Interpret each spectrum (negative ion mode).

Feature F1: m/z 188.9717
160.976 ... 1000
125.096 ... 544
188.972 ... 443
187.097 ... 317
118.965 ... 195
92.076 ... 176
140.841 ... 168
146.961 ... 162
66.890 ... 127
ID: Mass differences fit CO to 160.976, C2H2O to 146.961. No confident formula. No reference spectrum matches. tR 7.4 min. CE 24.

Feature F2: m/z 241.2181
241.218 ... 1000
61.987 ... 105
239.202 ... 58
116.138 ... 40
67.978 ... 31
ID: The ion is C15H29O2-. A better scan would help confirm this. tR 7.5 min. CE 24.

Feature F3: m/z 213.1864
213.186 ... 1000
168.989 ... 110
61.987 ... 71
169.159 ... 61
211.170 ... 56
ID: Best ion formula, uncertain: C13H25O2-. tR 7.6 min. CE 24.

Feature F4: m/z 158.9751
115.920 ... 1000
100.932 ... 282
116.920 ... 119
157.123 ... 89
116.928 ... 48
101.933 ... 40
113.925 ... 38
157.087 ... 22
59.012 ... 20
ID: Likely inorganic or metal-containing ion. tR 7.4 min. CE 24.

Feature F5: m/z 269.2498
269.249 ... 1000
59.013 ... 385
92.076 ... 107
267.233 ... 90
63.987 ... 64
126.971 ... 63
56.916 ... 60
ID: Likely formula C17H34O2 ([M-H]-, ion C17H33O2-). The spectrum may be mixed. tR 7.6 min. CE 24.

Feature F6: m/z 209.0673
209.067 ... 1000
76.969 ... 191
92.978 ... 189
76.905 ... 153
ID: Likely inorganic or metal-containing ion. A better scan would help confirm this. tR 7.4 min. CE 24.

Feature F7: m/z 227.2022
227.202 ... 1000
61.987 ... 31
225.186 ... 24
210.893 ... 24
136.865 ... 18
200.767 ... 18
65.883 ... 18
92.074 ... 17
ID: Best ion formula, uncertain: C14H27O2-. A better scan would help confirm this. tR 7.5 min. CE 24.

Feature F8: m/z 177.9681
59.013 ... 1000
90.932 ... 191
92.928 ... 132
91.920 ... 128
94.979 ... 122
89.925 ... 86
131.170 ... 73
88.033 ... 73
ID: Likely inorganic or metal-containing ion. tR 7.3 min. CE 24.

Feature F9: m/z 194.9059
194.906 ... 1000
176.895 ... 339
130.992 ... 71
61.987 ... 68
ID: Likely inorganic or metal-containing ion. A better scan would help confirm this. tR 7.4 min. CE 24.

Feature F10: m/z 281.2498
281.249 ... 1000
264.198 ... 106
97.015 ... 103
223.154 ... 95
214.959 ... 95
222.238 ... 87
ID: Best ion formula, uncertain: C18H33O2-. tR 7.6 min. CE 24.

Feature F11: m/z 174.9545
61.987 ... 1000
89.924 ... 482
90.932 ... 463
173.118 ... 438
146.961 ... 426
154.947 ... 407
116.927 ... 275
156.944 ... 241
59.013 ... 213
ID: Likely inorganic or metal-containing ion. tR 7.6 min. CE 24.

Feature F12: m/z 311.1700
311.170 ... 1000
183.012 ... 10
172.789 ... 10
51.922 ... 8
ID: [M-H]- of C17H28O3S; a weak lead is C11-LAS, CCCCCCC(CCCC)c1ccc(S(=O)(=O)O)cc1 or something close to it. tR 7.7 min. CE 24.

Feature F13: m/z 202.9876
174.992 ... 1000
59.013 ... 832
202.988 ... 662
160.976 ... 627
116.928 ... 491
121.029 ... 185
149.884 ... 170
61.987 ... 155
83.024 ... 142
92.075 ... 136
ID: Mass differences fit CO to 174.992, C2H2O to 160.976. No confident formula. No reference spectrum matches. tR 7.5 min. CE 24.

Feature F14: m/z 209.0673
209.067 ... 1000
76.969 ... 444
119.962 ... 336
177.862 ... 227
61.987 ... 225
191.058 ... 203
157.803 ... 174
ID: Likely inorganic or metal-containing ion. A better scan would help confirm this. tR 7.6 min. CE 24.

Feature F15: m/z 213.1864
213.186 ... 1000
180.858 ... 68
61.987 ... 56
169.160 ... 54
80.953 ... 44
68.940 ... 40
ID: Best ion formula, uncertain: C13H25O2-. A better scan would help confirm this. tR 7.4 min. CE 24.

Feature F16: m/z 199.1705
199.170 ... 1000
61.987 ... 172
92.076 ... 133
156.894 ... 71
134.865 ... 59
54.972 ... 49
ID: Likely inorganic or metal-containing ion. tR 7.4 min. CE 24.

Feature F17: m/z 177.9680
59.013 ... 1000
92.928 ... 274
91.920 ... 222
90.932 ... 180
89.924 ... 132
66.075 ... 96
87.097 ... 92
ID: Likely inorganic or metal-containing ion. tR 7.5 min. CE 24.

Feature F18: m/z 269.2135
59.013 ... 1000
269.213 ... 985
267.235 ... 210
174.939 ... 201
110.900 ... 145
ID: Best ion formula, uncertain: C16H29O3-. The spectrum may be mixed. tR 7.4 min. CE 24.

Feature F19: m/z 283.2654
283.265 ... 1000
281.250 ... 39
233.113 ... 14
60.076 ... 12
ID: Likely formula C18H36O2 ([M-H]-, ion C18H35O2-). tR 7.4 min. CE 24.

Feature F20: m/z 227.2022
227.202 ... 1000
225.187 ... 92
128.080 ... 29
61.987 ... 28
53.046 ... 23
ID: Best ion formula, uncertain: C14H27O2-. A better scan would help confirm this. tR 7.3 min. CE 24.

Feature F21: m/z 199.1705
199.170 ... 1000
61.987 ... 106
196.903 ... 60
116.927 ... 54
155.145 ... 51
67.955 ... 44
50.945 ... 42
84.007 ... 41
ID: Likely inorganic or metal-containing ion. A better scan would help confirm this. tR 7.2 min. CE 24.

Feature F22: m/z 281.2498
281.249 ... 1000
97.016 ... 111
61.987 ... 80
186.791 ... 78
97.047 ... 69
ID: Best ion formula, uncertain: C18H33O2-. tR 7.2 min. CE 24.

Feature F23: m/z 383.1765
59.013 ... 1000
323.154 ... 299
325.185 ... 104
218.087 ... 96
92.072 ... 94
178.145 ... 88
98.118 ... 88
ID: Mass differences fit C2H4O2 to 323.154. No confident formula. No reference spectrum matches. tR 7.6 min. CE 24.

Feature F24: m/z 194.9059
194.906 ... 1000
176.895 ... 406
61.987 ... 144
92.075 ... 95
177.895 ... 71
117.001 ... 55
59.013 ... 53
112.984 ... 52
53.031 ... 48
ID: Likely inorganic or metal-containing ion. tR 7.6 min. CE 24.

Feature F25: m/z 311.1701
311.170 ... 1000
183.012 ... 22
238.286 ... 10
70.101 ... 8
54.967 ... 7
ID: [M-H]- of C17H28O3S; a weak lead is C11-LAS, CCCCCCC(CCCC)c1ccc(S(=O)(=O)O)cc1 or something close to it. tR 7.6 min. CE 24.

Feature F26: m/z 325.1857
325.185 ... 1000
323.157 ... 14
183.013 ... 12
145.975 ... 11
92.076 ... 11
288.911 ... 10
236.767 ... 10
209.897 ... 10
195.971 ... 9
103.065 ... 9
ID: Best ion formula, uncertain: C18H29O3S-. A better scan would help confirm this. tR 7.6 min. CE 24.

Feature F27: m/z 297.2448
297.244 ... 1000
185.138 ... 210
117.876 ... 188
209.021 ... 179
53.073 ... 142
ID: Best ion formula, uncertain: C18H33O3-. A better scan would help confirm this. The spectrum may be mixed. tR 7.3 min. CE 24.

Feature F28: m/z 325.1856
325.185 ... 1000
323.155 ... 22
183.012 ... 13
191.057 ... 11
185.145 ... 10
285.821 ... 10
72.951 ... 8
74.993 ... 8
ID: Best ion formula, uncertain: C18H29O3S-. A better scan would help confirm this. tR 7.3 min. CE 24.

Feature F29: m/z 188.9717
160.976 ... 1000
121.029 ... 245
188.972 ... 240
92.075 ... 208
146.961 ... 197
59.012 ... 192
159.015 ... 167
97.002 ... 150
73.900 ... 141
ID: Mass differences fit CO to 160.976, C2H2O to 146.961. No confident formula. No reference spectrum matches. tR 7.7 min. CE 24.

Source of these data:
Organism: Homo sapiens
MS platform: Thermo Q Exactive Orbitrap
Material: cultured cells
Strain: mobilized peripheral blood CD34+ cells
Sample: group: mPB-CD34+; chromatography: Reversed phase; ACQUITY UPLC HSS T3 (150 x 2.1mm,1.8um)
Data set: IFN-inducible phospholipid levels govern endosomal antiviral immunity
